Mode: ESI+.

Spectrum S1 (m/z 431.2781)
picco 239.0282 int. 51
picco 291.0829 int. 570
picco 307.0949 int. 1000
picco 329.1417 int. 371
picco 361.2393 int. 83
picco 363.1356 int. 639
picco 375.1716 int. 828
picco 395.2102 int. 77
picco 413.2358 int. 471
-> The ion is C26H39O5+. A better scan would help confirm this. Some main peaks are unassigned, so the spectrum may be mixed. Retention time: 7.1 min.

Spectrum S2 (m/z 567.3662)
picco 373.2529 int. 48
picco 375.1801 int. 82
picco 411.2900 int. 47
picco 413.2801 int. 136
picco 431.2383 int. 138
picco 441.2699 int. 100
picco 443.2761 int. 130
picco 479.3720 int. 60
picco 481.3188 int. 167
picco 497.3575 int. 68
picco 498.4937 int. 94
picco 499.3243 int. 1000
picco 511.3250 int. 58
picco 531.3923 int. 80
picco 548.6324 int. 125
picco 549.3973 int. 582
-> The ion is C35H51O6+. A better scan would help confirm this. Retention time: 7.1 min.

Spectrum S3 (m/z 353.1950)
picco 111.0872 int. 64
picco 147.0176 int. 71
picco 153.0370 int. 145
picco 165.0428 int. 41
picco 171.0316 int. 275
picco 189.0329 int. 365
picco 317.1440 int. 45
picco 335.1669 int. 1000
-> The ion is C19H29O6+. A better scan would help confirm this. Some main peaks are unassigned, so the spectrum may be mixed. Retention time: 7.1 min.

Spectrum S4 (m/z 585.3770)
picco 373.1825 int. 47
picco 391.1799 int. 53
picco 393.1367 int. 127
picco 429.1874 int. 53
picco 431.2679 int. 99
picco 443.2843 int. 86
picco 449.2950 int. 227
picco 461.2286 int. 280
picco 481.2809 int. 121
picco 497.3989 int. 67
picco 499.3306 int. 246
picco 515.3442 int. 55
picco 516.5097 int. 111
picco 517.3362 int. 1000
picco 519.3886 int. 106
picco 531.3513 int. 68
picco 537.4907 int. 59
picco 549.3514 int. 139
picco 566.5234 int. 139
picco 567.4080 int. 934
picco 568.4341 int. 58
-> The ion is C35H53O7+. A better scan would help confirm this. Some main peaks are unassigned, so the spectrum may be mixed. Retention time: 7.1 min.

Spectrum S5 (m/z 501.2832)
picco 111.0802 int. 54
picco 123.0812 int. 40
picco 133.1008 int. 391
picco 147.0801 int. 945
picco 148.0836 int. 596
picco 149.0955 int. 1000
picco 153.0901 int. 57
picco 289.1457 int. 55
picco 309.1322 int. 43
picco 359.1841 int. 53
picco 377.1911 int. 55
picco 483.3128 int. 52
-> Ion C29H41O7+, likely [M+H]+ of C29H40O7; structure open. Retention time: 7.1 min.

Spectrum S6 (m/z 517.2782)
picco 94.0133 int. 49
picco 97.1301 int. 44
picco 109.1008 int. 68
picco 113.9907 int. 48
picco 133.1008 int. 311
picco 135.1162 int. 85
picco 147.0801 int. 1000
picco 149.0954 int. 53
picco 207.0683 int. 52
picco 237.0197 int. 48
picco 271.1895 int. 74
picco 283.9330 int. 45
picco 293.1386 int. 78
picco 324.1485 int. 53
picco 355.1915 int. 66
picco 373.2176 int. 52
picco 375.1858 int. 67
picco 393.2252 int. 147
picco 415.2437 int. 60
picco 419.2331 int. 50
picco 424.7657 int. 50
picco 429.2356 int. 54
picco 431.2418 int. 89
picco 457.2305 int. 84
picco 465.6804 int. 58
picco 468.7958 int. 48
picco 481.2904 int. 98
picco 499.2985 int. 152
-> Tentative composition C29H41O8+. Retention time: 7.1 min.

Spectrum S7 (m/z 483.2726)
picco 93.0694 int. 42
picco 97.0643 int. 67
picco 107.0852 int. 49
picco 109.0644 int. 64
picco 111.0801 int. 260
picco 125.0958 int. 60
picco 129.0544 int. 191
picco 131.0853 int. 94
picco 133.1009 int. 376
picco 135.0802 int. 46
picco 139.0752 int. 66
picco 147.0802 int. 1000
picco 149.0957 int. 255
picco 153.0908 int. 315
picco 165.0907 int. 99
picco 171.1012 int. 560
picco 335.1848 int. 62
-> Tentative composition C29H39O6+. Retention time: 7.2 min.
Structure candidates for C29H38O6 [M+H]+, most likely first: C=CCC1OC(c2ccc(CCC)cc2)OC2C(C(O)CO)OC(c3ccc(CCC)cc3)OC12, p=11%; not listed, p=89%

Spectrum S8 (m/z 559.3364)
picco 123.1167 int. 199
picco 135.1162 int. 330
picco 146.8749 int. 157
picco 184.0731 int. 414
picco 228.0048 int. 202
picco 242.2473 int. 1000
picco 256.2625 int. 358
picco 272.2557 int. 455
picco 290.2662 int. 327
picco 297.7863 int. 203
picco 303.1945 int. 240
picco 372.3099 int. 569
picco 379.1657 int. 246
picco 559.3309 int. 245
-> Small ions: 135.1162 C10H15+, 123.1167 C9H15+. Retention time: 7.2 min.

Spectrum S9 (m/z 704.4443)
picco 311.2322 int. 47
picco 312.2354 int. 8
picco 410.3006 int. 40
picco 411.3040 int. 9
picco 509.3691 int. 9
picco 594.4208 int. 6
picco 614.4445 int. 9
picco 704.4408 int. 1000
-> Tentatively Enniatin A, CCC(C)C1C(=O)OC(C(C)C)C(=O)N(C)C(C(C)CC)C(=O)OC(C(C)C)C(=O)N(C)C(C(C)CC)C(=O)OC(C(C)C)C(=O)N1C or a related isomer (C36H63N3O9, [M+Na]+). This ion alone may not settle the call. Retention time: 7.2 min.

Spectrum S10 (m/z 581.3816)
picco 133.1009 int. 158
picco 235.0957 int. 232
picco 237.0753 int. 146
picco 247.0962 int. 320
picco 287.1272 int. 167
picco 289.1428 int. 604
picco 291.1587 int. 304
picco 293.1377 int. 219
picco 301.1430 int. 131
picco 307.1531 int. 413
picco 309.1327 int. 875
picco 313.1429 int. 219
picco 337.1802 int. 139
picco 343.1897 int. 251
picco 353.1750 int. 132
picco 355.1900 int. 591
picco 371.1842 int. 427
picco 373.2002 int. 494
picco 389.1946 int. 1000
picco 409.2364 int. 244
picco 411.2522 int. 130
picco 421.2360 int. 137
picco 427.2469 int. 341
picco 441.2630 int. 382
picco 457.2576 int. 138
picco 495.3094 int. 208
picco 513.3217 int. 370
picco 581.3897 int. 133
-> Tentative composition C36H53O6+. Retention time: 7.2 min.

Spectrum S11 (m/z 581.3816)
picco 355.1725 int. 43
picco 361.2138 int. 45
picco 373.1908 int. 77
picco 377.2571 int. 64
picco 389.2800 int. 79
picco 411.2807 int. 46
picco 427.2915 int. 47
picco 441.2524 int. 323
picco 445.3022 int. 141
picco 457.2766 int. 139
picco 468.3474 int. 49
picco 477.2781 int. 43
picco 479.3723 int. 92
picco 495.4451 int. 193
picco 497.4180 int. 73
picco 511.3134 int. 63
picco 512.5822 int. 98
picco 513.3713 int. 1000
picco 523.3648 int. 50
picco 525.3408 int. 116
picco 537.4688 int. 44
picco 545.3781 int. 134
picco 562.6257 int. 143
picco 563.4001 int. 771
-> Tentative composition C36H53O6+. A better scan would help confirm this. Some main peaks are unassigned, so the spectrum may be mixed. Retention time: 7.2 min.

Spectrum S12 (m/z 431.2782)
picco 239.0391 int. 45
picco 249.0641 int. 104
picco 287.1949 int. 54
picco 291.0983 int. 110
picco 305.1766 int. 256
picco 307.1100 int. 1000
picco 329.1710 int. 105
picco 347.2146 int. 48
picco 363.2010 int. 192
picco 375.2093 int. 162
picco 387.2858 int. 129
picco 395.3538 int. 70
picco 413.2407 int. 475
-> The ion is C26H39O5+. A better scan would help confirm this. Some main peaks are unassigned, so the spectrum may be mixed. Retention time: 7.2 min.

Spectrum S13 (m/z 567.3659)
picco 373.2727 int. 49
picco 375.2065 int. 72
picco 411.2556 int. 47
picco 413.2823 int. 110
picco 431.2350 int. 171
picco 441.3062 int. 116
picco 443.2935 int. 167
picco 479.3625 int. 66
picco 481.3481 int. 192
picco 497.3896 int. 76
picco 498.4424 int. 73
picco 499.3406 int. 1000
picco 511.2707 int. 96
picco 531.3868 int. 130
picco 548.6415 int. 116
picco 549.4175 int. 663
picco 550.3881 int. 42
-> The ion is C35H51O6+. A better scan would help confirm this. Some main peaks are unassigned, so the spectrum may be mixed. Retention time: 7.3 min.

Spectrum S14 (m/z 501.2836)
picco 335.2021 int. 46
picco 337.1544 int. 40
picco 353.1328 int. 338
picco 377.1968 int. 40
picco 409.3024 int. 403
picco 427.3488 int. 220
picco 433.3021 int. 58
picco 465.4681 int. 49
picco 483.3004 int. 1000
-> Tentative composition C29H41O7+. A better scan would help confirm this. Some main peaks are unassigned, so the spectrum may be mixed. Retention time: 7.3 min.

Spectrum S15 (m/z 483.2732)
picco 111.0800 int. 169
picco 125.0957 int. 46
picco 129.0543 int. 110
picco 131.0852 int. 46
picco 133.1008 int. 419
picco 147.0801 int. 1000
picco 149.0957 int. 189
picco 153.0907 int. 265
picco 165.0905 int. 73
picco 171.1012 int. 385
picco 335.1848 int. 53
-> Tentative composition C29H39O6+. Retention time: 7.3 min.
Structure candidates for C29H38O6 [M+H]+, most likely first: C=CCC1OC(c2ccc(CCC)cc2)OC2C(C(O)CO)OC(c3ccc(CCC)cc3)OC12, p=11%; not listed, p=89%

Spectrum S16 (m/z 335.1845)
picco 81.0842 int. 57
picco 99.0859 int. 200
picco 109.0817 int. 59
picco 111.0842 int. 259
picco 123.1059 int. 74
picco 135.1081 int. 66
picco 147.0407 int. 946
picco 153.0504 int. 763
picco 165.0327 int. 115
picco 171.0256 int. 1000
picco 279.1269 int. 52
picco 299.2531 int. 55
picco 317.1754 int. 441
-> The ion is C19H27O5+. This ion alone may not settle the call. Some main peaks are unassigned, so the spectrum may be mixed. Retention time: 7.3 min.

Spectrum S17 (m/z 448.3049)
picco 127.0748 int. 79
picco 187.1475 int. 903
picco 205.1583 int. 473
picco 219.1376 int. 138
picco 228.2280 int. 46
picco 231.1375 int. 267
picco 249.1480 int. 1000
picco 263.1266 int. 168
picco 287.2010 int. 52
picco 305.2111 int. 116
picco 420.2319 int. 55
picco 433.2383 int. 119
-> Tentative composition C26H42NO5+. Retention time: 7.3 min.

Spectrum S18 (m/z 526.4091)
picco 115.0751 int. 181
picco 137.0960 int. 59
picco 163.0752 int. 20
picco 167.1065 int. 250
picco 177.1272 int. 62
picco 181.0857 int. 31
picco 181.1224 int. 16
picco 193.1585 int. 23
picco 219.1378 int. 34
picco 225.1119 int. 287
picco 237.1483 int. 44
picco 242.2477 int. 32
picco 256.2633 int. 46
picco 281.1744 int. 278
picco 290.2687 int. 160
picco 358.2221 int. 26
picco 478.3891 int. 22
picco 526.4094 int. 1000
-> Tentative composition C30H56NO6+. A better scan would help confirm this. Retention time: 7.4 min.

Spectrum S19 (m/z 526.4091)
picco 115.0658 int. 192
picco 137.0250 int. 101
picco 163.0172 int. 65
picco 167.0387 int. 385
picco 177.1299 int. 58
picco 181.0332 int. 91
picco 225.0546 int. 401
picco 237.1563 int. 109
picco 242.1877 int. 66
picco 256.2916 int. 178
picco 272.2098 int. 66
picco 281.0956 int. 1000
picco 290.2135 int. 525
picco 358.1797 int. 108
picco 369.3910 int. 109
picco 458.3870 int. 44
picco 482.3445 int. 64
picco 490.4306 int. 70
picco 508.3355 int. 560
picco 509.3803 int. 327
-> Tentative composition C30H56NO6+. Retention time: 7.4 min.

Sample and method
Source given for the study: soil microbial community
MS platform: LTQ Orbitrap Velos Pro
Method: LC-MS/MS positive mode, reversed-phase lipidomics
Time: 90 min after wet-up
Treatment: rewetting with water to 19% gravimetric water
Material: arid grassland soil
Project: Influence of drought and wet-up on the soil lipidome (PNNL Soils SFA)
Tags: soil lipidomics, drought, wet-up
